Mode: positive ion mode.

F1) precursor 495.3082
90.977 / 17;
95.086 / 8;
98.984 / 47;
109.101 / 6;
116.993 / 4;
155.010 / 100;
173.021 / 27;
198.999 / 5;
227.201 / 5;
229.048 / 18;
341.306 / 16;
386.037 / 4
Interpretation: C24H48O8P+; most likely C24H47O8P as [M+H]+. No structure assigned. Class: Glycerophospholipids. Retention 7.4 min.
Peaks:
  95.086 C7H11+
  98.984 H4O4P+
  109.101 C8H13+
  155.010 C3H8O5P+
  173.021 C3H10O6P+
  227.201 C14H27O2+
  229.048 C6H14O7P+
  341.306 C21H41O3+ loss of C3H7O5P

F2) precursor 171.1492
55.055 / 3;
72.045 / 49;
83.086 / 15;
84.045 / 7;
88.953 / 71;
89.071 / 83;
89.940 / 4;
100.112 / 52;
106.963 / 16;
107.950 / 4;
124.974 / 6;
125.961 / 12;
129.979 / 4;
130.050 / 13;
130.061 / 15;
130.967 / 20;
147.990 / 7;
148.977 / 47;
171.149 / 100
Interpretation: C9H19N2O+; most likely C9H18N2O as [M+H]+. No structure assigned. Retention 7.4 min.
Peaks:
  55.055 C4H7+ loss of C5H12N2O
  72.045 C3H6NO+ loss of C6H13N
  83.086 C6H11+ loss of C3H8N2O
  84.045 C4H6NO+ loss of C5H13N
  89.071 C3H9N2O+ loss of C6H10
  100.112 C6H14N+ loss of C3H5NO
  171.149 C9H19N2O+ precursor
Ranked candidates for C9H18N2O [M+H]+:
  3-Cyclohexyl-1,1-dimethylurea, CN(C)C(=O)NC1CCCCC1 0.32
  1-Cyclohexyl-3-ethylurea, CCNC(=O)NC1CCCCC1 0.04
  not listed 0.64

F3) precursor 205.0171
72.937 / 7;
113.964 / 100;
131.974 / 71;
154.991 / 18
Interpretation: Likely inorganic or metal-containing ion. Retention 7.4 min.

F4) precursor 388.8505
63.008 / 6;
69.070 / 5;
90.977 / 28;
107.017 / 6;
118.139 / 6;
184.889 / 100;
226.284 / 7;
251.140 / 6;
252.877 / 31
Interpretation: Likely inorganic or metal-containing ion. Retention 7.4 min.

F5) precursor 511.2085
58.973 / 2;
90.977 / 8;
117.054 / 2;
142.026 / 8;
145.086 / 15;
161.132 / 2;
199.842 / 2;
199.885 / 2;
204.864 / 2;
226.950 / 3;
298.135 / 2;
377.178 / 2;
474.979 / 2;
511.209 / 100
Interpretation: Best ion formula, uncertain: C30H32NaO6+. A better scan would help confirm this. Retention 7.4 min.
Peaks:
  117.054 C5H9O3+
  142.026 C6H6O4+•
  145.086 C7H13O3+
  298.135 C22H18O+•
  511.209 C30H32NaO6+ precursor

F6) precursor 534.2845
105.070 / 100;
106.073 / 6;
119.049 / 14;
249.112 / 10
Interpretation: Formula candidates: C32H40NO6+ (score 0.75, explains 92%). Under C32H40NO6+: main product ions: 249.112 C14H17O4+, 119.049 C8H7O+, 105.070 C8H9+. Retention 7.4 min.

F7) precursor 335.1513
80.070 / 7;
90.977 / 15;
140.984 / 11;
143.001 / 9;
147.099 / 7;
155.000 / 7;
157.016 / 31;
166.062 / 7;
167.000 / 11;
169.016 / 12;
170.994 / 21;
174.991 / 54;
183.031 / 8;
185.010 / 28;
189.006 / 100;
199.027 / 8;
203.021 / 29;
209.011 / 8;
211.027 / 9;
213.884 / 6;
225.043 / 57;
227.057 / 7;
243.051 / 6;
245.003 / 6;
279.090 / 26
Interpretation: Reads as nickel adduct ion (NiC18H29O2+). Retention 7.5 min.

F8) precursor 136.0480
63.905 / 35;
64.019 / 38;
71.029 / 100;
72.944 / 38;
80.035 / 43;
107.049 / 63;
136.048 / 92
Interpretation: Best ion formula, uncertain: C4H7N3NaO+. Another ion of the same compound would help confirm this. Retention 7.5 min.

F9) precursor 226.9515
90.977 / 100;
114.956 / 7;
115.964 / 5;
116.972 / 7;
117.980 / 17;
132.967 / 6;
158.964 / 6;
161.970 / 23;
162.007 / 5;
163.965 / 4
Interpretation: Likely inorganic or metal-containing ion. Retention 7.5 min.

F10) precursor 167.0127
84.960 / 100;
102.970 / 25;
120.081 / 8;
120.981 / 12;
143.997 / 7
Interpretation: Likely inorganic or metal-containing ion. Retention 7.5 min.

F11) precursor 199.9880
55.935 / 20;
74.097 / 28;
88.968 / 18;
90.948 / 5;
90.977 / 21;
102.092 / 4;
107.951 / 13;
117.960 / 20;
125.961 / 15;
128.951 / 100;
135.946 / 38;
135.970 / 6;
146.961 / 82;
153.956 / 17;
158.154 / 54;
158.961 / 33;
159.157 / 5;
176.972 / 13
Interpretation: Likely inorganic or metal-containing ion. Retention 7.5 min.

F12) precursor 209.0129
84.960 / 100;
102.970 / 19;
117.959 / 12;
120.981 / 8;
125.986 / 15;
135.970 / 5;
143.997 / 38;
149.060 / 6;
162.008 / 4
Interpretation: Likely inorganic or metal-containing ion. Retention 7.5 min.

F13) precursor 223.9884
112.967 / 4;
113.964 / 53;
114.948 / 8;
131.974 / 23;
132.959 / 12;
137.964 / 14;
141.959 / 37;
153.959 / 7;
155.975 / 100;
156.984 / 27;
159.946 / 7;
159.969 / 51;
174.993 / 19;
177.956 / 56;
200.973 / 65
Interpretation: Likely inorganic or metal-containing ion. Retention 7.6 min.

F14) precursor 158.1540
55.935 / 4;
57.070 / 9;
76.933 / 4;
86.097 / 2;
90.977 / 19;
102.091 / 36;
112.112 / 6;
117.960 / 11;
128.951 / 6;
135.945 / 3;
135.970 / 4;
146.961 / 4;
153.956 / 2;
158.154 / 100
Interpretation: C9H20NO+; most likely C9H19NO as [M+H]+. No structure assigned. Retention 7.6 min.
Peaks:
  57.070 C4H9+ loss of C5H11NO
  86.097 C5H12N+ loss of C4H8O
  102.091 C5H12NO+ loss of C4H8
  112.112 C7H14N+ loss of C2H6O
  158.154 C9H20NO+ precursor

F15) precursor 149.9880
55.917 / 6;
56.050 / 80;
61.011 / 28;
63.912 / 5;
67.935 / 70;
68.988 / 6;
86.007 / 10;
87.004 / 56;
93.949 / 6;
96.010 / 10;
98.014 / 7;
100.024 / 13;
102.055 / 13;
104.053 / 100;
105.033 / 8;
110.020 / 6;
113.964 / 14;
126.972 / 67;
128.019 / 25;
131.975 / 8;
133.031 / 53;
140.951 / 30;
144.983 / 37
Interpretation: Not annotated. Retention 7.6 min.
